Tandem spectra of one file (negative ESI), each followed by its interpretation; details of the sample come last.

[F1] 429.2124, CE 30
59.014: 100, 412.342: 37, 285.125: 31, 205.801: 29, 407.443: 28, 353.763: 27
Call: Ion formula C21H33O9-; adduct and structure open. This scan alone may not settle the call. Some main peaks are unassigned, so the spectrum may be mixed. The spectrum may be mixed. It comes off at 10.1 min.

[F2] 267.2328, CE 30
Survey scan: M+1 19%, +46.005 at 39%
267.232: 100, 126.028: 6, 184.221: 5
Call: Ion formula C17H31O2-; adduct and structure open. This scan alone may not settle the call. It comes off at 10.1 min.

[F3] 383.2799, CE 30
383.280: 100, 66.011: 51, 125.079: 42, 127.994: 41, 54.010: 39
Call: Best ion formula, uncertain: C22H39O5-. This scan alone may not settle the call. The spectrum may be mixed. It comes off at 10.1 min.

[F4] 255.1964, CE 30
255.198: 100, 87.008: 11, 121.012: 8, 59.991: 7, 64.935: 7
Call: Best ion formula, uncertain: C15H27O3-. The spectrum may be mixed. It comes off at 10.1 min.

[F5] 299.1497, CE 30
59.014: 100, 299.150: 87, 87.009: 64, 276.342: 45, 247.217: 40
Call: Best ion formula, uncertain: C15H23O6-. The spectrum may be mixed. It comes off at 10.1 min.
Assigned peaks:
  m/z 59.014 C2H3O2-
  m/z 87.009 C3H3O3-
  m/z 299.150 precursor

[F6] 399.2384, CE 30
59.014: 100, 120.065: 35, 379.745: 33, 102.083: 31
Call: Best ion formula, uncertain: C21H35O7-. The spectrum may be mixed. It comes off at 10.1 min.
Assigned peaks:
  m/z 59.014 C2H3O2-

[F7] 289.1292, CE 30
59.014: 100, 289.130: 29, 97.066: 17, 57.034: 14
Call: Best ion formula, uncertain: C13H21O7-. It comes off at 10.1 min.
Assigned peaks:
  m/z 57.034 C3H5O-
  m/z 59.014 C2H3O2-
  m/z 97.066 C6H9O-
  m/z 289.130 precursor

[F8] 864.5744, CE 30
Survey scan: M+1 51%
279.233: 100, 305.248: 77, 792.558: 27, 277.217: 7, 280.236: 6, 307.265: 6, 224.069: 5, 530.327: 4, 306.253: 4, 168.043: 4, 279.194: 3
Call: A weak lead: PC 38:6, C46H80NO8P, [M+CH3COO]-. It comes off at 10.1 min.
Assigned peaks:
  m/z 224.069 C7H15NO5P-
  m/z 277.217 C18H29O2-
  m/z 279.233 C18H31O2-
  m/z 305.248 C20H33O2-

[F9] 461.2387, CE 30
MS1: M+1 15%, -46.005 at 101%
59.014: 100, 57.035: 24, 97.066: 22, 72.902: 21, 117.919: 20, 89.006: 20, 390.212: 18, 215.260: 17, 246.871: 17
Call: Best ion formula, uncertain: C22H37O10-. It comes off at 10.1 min.
Assigned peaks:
  m/z 57.035 C3H5O-
  m/z 59.014 C2H3O2-
  m/z 97.066 C6H9O-

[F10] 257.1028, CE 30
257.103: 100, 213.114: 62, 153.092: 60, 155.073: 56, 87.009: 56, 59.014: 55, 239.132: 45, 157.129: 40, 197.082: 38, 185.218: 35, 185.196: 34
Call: Best ion formula, uncertain: C12H17O6-. The spectrum may be mixed. It comes off at 10.1 min.
Assigned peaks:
  m/z 59.014 C2H3O2-
  m/z 87.009 C3H3O3-
  m/z 153.092 C9H13O2-
  m/z 197.082 C10H13O4-
  m/z 213.114 C11H17O4-
  m/z 257.103 precursor

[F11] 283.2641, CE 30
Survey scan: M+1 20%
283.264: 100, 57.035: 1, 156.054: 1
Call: Likely formula C18H36O2 ([M-H]-, ion C18H35O2-). Class: Fatty Acyls. This scan alone may not settle the call. It comes off at 10.1 min.
Assigned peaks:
  m/z 57.035 C3H5O-
  m/z 283.264 precursor

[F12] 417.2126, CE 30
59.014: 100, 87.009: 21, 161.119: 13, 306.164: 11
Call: Best ion formula, uncertain: C20H33O9-. The spectrum may be mixed. It comes off at 10.1 min.
Assigned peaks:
  m/z 59.014 C2H3O2-
  m/z 87.009 C3H3O3-
  m/z 161.119 C8H17O3-

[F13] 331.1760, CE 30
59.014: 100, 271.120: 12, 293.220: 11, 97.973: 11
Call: Best ion formula, uncertain: C16H27O7-. The spectrum may be mixed. It comes off at 10.1 min.
Assigned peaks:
  m/z 59.014 C2H3O2-

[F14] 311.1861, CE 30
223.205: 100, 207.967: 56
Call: Best ion formula, uncertain: C17H27O5-. This scan alone may not settle the call. The spectrum may be mixed. It comes off at 10.1 min.

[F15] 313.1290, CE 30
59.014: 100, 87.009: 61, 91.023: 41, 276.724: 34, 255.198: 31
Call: Best ion formula, uncertain: C15H21O7-. This scan alone may not settle the call. The spectrum may be mixed. It comes off at 10.1 min.
Assigned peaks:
  m/z 59.014 C2H3O2-
  m/z 87.009 C3H3O3-

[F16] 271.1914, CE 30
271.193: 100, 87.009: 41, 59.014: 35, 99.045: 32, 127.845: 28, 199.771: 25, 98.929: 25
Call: Best ion formula, uncertain: C15H27O4-. The spectrum may be mixed. It comes off at 10.1 min.
Assigned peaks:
  m/z 59.014 C2H3O2-
  m/z 87.009 C3H3O3-
  m/z 99.045 C5H7O2-
  m/z 271.193 precursor

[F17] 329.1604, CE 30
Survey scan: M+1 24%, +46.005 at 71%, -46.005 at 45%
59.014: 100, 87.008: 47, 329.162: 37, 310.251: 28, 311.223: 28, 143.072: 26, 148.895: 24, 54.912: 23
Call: Best ion formula, uncertain: C16H25O7-. This scan alone may not settle the call. It comes off at 10.1 min.
Assigned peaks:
  m/z 59.014 C2H3O2-
  m/z 87.008 C3H3O3-
  m/z 143.072 C7H11O3-
  m/z 329.162 precursor

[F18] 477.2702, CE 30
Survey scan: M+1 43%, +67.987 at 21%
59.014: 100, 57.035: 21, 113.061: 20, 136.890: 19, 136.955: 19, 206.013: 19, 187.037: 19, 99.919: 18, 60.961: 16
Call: Best ion formula, uncertain: C23H41O10-. This ion alone may not settle the call. It comes off at 10.1 min.
Assigned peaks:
  m/z 57.035 C3H5O-
  m/z 59.014 C2H3O2-
  m/z 113.061 C6H9O2-

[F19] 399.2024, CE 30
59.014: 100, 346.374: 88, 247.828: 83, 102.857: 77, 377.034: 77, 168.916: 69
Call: Best ion formula, uncertain: C20H31O8-. This scan alone may not settle the call. Some main peaks are unassigned, so the spectrum may be mixed. The spectrum may be mixed. It comes off at 10.1 min.

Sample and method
Organism: Caenorhabditis elegans
Mass spectrometer: Thermo Orbitrap ID-X Tribrid
Study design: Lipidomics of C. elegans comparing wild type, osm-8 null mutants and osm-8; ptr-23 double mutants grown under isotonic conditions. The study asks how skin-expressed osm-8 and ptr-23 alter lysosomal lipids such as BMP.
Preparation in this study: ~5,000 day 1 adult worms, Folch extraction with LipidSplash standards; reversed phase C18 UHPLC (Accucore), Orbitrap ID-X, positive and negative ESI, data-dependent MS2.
Sample metadata: method: negative mode lipidomics, C18; time: day 1 adult; medium: NGM plates with OP50, 51 mM NaCl; genotype: wild type; material: whole worms (day 1 adults)
Study: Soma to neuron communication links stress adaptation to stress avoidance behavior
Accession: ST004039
